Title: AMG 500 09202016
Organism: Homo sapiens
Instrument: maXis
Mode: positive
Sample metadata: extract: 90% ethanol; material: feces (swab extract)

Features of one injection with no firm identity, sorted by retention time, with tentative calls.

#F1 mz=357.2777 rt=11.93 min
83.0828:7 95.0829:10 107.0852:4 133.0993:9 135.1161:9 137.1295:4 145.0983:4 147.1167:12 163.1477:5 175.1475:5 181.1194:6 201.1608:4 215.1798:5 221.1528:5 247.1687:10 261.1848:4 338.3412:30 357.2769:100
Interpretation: Ion formula probably C24H37O2+.

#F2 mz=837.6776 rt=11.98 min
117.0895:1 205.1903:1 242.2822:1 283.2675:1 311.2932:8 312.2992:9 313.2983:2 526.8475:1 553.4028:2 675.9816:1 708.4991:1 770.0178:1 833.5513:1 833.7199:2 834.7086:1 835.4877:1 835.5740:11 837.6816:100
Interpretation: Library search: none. No confident formula.

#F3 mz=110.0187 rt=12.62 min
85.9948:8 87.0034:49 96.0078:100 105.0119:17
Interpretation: Likely magnesium adduct ion: MgC2H7O2Na+. This scan alone may not settle the call. Estimated probability 0.80.

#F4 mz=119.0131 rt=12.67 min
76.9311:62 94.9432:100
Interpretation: Likely inorganic or metal-containing ion. This scan alone may not settle the call. Estimated probability 0.65.

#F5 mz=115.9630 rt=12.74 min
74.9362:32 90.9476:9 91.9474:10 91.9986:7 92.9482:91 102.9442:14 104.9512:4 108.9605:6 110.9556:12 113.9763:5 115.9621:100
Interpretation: Likely inorganic or metal-containing ion. This scan alone may not settle the call. Estimated probability 0.50.

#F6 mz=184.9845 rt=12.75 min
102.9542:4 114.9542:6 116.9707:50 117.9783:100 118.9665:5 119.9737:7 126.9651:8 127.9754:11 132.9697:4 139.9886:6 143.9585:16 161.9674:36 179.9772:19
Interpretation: Likely inorganic or metal-containing ion. Estimated probability 0.80.

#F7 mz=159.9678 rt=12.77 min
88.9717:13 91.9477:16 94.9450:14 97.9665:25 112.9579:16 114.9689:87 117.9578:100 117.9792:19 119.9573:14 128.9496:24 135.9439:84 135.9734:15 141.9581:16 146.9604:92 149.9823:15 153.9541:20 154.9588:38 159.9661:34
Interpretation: Likely inorganic or metal-containing ion. Estimated probability 0.80.

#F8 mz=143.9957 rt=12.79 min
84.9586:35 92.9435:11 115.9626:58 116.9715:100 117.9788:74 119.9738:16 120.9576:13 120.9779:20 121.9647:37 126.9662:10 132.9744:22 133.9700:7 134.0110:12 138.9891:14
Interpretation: Likely inorganic or metal-containing ion. Estimated probability 0.80.

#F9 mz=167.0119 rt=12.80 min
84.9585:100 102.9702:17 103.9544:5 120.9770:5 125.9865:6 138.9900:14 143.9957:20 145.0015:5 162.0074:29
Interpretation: Likely inorganic or metal-containing ion. Estimated probability 0.80.

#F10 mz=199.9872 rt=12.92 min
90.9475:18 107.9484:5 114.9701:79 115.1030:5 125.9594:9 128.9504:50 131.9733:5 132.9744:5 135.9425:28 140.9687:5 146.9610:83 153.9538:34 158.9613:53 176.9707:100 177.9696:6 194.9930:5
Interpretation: Likely inorganic or metal-containing ion. Estimated probability 0.80.

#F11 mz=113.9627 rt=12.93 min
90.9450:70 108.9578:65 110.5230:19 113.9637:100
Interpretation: Likely iron adduct ion: FeC2H4NO+. This scan alone may not settle the call. Estimated probability 0.88.

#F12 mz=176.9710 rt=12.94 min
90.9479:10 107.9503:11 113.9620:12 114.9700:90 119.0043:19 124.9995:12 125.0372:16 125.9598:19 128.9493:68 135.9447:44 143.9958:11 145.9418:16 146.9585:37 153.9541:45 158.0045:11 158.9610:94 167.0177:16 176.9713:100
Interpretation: Likely inorganic or metal-containing ion. Estimated probability 0.80.

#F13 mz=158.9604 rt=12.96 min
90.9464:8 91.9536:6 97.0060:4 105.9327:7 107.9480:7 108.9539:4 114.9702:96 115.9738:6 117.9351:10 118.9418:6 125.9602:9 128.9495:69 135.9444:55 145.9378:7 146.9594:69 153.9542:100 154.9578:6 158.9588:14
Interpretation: Likely inorganic or metal-containing ion. Estimated probability 0.80.

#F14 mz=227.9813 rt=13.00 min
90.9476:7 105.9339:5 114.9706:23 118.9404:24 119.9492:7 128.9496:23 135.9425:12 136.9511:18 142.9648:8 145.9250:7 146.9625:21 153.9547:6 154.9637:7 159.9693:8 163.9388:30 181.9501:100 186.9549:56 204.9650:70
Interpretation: Likely inorganic or metal-containing ion. Estimated probability 0.80.

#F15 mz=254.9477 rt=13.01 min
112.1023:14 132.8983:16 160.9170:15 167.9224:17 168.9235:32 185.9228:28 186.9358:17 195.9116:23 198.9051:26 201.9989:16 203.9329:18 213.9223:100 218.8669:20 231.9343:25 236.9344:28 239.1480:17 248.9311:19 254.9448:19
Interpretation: Ion formula probably C7H6Cl3N2O2+. This scan alone may not settle the call. Some main peaks are unassigned, so the spectrum may be mixed.
